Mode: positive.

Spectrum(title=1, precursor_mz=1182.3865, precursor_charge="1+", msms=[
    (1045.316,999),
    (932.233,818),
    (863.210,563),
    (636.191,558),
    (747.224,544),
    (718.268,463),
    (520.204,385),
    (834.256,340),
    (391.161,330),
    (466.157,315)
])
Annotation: No confident match or formula. Retention time: 11.9 min.

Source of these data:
Species: Escherichia coli
Mass spectrometer: Orbitrap Fusion Lumos
Preparation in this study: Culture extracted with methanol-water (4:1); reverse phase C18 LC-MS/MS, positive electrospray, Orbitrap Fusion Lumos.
Material: bacterial culture
Strain: BL21(DE3)
Extract: methanol-water (4:1)
Genotype: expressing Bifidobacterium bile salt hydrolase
Bile acid set: conjugated (TG)
Method: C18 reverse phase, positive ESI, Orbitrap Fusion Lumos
Treatment: untreated
Title: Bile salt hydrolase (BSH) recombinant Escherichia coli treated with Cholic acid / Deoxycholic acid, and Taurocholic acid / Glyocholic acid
